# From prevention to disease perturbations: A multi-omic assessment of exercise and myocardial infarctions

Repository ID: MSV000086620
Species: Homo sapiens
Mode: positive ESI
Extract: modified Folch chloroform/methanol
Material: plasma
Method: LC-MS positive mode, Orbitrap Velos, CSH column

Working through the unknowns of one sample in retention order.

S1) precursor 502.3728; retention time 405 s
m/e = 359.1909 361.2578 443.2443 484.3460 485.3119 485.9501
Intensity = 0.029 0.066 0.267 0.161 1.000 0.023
Ion formula probably C27H52NO7+. A better scan would help confirm this. Much of the strong signal is not assigned to this ion.

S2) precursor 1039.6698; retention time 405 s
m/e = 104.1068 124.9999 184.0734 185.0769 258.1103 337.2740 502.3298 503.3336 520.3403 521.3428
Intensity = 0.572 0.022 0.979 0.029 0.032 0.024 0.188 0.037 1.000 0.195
ann = [C5H14NO+] - [C5H15NO4P+] - - - - - - -
Ion formula probably C52H101N2O14P2+. Estimated probability 0.84.

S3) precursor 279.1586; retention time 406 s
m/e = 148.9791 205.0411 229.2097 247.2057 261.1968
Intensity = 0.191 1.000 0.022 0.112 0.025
Ion formula probably C16H23O4+. Much of the strong signal is not assigned to this ion.

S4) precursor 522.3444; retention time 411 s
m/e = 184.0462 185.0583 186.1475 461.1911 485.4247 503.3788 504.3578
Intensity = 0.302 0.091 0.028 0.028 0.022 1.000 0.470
Ion formula probably C26H51NO7P+. The selected precursor is its M+2 isotope peak.

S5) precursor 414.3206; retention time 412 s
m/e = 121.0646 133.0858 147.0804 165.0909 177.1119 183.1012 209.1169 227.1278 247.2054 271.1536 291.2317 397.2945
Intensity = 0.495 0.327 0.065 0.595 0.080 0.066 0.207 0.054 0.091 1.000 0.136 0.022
ann = [C8H9O+] - [C10H11O+] [C10H13O2+] - [C10H15O3+] [C12H17O3+] [C12H19O4+] - [C14H23O5+] - -
Likely formula C23H40O5 ([M+NH4]+, ion C23H44NO5+). Estimated probability 0.97.
Structure candidates for C23H40O5 [M+NH4]+, most likely first: CCCCCCC(C)(C)c1ccc(OCCOCCOCCOCCO)cc1 30% | other 70%

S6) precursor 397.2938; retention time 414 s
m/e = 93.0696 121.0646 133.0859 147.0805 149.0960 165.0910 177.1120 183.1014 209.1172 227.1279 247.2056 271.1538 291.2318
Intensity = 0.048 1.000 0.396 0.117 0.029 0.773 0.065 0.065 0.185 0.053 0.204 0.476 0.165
ann = [C7H9+] [C8H9O+] - [C10H11O+] - [C10H13O2+] - [C10H15O3+] [C12H17O3+] [C12H19O4+] [C17H27O+] [C14H23O5+] [C19H31O2+]
Tentatively nonoxynol 4, CCCCCCCCCc1ccc(OCCOCCOCCOCCO)cc1 or a related isomer (C23H40O5, [M+H]+). Estimated probability 0.50.
Structure candidates for C23H40O5 [M+H]+, most likely first: nonoxynol 4, CCCCCCCCCc1ccc(OCCOCCOCCOCCO)cc1 8% | CCCCCCC(C)(C)c1ccc(OCCOCCOCCOCCO)cc1 6% | other 86%

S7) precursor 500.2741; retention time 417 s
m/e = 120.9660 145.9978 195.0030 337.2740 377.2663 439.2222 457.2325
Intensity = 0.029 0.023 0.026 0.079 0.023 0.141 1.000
ann = - - - [C21H37O3+] - [C21H37NaO6P+ (loss of C2H7NO)] [C21H39NaO7P+ (loss of C2H5N)]
A weak lead: LPE 18:2, C23H44NO7P, [M+Na]+. Estimated probability 0.53.

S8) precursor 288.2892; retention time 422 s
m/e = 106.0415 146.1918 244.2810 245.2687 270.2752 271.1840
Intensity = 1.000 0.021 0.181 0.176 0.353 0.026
Ion formula probably C17H38NO2+.

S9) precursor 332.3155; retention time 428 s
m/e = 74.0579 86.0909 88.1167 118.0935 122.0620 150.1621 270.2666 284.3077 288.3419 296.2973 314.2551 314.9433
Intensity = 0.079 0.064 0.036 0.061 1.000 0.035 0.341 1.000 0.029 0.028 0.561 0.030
Ion formula probably C19H42NO3+. A better scan would help confirm this. Much of the strong signal is not assigned to this ion.

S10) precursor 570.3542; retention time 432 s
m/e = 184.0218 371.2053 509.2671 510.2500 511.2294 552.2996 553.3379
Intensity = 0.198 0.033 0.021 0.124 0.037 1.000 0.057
Composition C30H53NO7P+; not identified further. A better scan would help confirm this. Much of the strong signal is not assigned to this ion.

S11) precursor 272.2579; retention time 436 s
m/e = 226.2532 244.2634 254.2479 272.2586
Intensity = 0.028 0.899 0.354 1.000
ann = - [C15H34NO+ (loss of CO)] [C16H32NO+ (loss of H2O)] [C16H34NO2+ (precursor)]
Likely formula C16H33NO2 ([M+H]+, ion C16H34NO2+). Estimated probability 0.84.

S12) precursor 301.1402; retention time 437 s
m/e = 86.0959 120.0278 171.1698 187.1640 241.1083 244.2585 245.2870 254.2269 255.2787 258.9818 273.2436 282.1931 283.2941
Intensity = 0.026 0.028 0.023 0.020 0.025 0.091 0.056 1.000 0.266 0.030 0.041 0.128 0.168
Composition C16H22NaO4+; not identified further. A better scan would help confirm this. Much of the strong signal is not assigned to this ion.

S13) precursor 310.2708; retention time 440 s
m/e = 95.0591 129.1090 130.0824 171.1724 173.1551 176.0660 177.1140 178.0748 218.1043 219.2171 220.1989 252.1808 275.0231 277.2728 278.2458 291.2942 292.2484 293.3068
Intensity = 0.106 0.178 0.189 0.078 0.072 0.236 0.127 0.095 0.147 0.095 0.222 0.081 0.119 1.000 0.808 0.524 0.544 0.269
Ion formula probably C17H37NNaO2+. This ion alone may not settle the call.

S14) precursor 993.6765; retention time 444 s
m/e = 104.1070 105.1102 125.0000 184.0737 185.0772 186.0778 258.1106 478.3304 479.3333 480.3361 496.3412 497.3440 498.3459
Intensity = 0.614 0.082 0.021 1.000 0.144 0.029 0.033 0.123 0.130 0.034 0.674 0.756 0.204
Ion formula probably C48H101N2O14P2+. The selected precursor is its M+2 isotope peak. Estimated probability 0.89.

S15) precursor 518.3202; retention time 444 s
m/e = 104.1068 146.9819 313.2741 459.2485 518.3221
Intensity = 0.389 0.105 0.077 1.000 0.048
ann = [C5H14NO+] [C2H5NaO4P+] [C19H37O3+] [C21H41NaO7P+ (loss of C3H9N)] [C24H50NNaO7P+ (precursor)]
Probably LPC 16:0, C24H50NO7P, as [M+Na]+. Estimated probability 0.73.

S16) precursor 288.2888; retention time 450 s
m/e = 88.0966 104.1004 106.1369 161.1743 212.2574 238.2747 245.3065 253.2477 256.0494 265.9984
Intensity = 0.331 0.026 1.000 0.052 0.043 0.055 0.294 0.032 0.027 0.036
Ion formula probably C17H38NO2+.

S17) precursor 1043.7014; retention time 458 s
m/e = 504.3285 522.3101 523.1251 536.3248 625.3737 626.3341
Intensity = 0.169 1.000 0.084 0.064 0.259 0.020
Composition C52H105N2O14P2+; not identified further. A better scan would help confirm this. Much of the strong signal is not assigned to this ion.

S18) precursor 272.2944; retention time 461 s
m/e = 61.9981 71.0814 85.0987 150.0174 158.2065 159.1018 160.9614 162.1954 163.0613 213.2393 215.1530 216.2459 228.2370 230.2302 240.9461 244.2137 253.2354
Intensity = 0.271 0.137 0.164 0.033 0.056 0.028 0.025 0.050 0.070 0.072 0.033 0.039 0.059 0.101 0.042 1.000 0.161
Composition C17H38NO+; not identified further. A better scan would help confirm this. Much of the strong signal is not assigned to this ion.

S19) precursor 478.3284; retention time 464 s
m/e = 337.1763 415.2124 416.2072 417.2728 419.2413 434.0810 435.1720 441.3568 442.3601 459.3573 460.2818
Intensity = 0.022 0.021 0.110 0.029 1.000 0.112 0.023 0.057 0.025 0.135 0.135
Ion formula probably C24H49NO6P+. This ion alone may not settle the call.

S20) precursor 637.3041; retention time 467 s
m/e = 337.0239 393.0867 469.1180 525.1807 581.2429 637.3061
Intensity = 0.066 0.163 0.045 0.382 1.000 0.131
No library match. Candidate ion formulas, none certain: C29H49O15+, score 0.76. The first would be C29H48O15 as [M+H]+. Assuming C29H49O15+: peaks explained: 581.2429 C25H41O15+, 525.1807 C21H33O15+, 469.1180 C17H25O15+, 393.0867 C11H21O15+, 337.0239 C7H13O15+. Mass differences fit C4H8 to 581.2429.

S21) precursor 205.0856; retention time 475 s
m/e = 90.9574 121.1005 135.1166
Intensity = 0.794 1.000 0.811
Composition C12H13O3+; not identified further. A better scan would help confirm this.

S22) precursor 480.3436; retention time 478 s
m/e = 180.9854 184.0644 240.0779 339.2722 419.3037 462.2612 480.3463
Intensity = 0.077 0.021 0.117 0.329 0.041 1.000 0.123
Ion formula probably C24H51NO6P+. A better scan would help confirm this. Much of the strong signal is not assigned to this ion.

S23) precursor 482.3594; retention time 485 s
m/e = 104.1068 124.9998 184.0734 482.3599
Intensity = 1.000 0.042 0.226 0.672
ann = [C5H14NO+] [C2H6O4P+] [C5H15NO4P+] [C24H53NO6P+ (precursor)]
Probably LPC O-16:0, C24H52NO6P, as [M+H]+. Estimated probability 0.84.

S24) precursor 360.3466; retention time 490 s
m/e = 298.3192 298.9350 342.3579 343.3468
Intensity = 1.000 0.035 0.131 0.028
Composition C21H46NO3+; not identified further. Much of the strong signal is not assigned to this ion.

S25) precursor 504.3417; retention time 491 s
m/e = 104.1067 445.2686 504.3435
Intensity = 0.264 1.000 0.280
ann = [C5H14NO+] [C21H43NaO6P+ (loss of C3H9N)] [C24H52NNaO6P+ (precursor)]
Likely formula C24H52NO6P ([M+Na]+, ion C24H52NNaO6P+). Estimated probability 0.99.
